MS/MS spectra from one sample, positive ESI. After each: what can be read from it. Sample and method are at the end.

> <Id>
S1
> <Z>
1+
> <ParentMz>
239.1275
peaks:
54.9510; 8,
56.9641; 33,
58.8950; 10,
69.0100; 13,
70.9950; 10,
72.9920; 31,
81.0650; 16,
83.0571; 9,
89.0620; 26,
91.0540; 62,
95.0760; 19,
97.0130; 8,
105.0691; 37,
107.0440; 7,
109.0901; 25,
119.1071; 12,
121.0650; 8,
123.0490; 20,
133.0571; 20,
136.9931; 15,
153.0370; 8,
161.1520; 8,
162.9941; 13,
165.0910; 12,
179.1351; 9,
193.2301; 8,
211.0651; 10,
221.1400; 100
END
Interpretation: Tentative composition C13H19O4+. RT 32.7 min.

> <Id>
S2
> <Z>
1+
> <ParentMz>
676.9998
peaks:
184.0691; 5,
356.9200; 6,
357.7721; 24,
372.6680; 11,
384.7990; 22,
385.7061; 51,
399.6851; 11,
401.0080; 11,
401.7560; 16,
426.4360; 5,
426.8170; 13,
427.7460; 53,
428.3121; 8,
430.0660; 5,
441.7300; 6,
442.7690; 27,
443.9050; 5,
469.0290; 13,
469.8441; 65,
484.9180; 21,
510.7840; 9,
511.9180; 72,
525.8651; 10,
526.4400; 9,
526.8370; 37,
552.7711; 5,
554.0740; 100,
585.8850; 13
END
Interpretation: Likely inorganic or metal-containing ion. RT 32.7 min.

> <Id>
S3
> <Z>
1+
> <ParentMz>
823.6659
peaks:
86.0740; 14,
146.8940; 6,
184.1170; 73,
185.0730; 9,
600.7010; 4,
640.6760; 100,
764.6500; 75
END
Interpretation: Likely the lipid SM 41:1;O2 (C46H93N2O6P, [M+Na]+). This scan alone may not settle the call. RT 32.7 min.
Fragment ions: m/z 640.6760 C45H86N+ (CH7NNaO6P lost)

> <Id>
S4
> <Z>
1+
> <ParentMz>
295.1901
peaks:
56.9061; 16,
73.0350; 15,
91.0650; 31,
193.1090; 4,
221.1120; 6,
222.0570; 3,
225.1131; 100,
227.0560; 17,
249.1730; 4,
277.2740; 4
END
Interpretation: Likely siloxane background ion. This scan alone may not settle the call. RT 32.7 min.

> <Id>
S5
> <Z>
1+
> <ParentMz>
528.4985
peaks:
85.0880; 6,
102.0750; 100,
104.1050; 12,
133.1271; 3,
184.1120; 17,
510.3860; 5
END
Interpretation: Tentative composition C32H66NO4+. This scan alone may not settle the call. RT 32.7 min.

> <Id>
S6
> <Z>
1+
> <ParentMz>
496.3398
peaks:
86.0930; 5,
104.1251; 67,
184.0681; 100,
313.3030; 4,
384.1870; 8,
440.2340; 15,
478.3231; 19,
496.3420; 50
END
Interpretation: The ion is C24H51NO7P+. Some main peaks are unassigned, so the spectrum may be mixed. RT 32.7 min.

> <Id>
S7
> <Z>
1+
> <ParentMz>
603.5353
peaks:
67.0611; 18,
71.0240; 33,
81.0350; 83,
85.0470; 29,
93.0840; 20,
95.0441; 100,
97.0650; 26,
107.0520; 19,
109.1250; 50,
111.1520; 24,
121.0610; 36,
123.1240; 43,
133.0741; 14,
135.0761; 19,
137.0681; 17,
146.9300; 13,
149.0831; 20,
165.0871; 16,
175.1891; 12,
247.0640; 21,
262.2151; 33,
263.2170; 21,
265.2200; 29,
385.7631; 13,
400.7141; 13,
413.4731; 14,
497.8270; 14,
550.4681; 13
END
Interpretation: No confident formula. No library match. RT 32.7 min.

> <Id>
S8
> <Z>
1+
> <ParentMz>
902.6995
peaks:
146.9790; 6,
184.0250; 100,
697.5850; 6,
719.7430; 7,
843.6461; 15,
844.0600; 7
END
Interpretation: Tentative composition C54H97NO7P+. This scan alone may not settle the call. RT 32.7 min.

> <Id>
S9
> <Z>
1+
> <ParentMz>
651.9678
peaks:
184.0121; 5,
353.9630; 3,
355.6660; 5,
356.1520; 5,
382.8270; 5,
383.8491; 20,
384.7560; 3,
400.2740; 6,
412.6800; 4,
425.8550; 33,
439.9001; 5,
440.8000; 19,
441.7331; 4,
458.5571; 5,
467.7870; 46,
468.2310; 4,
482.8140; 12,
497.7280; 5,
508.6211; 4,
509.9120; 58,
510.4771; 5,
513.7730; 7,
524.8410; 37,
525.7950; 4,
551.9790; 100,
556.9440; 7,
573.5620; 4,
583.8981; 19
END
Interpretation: Likely inorganic or metal-containing ion. RT 32.7 min.

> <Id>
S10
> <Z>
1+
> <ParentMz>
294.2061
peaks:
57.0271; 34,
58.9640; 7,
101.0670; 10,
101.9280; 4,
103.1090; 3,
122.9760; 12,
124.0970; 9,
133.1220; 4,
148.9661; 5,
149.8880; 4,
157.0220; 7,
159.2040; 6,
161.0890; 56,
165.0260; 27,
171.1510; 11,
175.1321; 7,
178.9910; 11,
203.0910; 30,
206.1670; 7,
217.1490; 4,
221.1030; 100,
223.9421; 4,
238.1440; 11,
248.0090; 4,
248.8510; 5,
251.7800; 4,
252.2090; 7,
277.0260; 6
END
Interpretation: Tentative composition C17H28NO3+. Some main peaks are unassigned, so the spectrum may be mixed. RT 32.7 min.

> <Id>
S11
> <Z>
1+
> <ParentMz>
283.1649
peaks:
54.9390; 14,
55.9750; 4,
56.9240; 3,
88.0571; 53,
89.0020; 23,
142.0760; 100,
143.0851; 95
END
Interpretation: Tentative composition C14H23N2O4+. This scan alone may not settle the call. Some main peaks are unassigned, so the spectrum may be mixed. RT 32.7 min.

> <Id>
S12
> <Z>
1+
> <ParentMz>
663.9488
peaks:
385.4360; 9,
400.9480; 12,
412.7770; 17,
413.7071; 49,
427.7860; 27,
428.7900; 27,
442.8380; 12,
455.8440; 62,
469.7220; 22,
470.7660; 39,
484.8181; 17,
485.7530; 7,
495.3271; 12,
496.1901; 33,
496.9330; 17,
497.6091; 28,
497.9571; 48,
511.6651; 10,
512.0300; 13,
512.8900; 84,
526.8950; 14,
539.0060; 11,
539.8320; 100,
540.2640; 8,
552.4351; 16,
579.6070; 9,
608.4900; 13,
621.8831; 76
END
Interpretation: Likely inorganic or metal-containing ion. RT 32.7 min.

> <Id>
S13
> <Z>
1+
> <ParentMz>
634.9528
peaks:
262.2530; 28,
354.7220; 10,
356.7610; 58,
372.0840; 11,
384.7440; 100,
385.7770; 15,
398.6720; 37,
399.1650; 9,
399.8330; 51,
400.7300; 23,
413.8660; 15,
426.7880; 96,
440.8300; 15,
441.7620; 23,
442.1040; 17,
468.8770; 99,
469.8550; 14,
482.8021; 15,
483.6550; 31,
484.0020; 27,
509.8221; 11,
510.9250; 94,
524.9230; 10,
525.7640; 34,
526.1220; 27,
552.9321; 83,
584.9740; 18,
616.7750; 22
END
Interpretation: Likely inorganic or metal-containing ion. RT 32.7 min.

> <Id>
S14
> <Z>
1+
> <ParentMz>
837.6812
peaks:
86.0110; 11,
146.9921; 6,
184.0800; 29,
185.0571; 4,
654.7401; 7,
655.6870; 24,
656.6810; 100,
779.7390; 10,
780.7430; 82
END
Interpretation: Likely the lipid SM 42:1;O2 (C47H95N2O6P, [M+Na]+). This scan alone may not settle the call. RT 32.7 min.

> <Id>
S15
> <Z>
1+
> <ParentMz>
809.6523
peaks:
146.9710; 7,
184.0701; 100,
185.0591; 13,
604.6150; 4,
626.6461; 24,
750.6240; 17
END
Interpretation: Tentative composition C47H90N2O6P+. RT 32.7 min.

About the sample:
Species: Homo sapiens
MS platform: Orbitrap Eclipse
Method: MS/MS in quadrupole linear ion trap
Material: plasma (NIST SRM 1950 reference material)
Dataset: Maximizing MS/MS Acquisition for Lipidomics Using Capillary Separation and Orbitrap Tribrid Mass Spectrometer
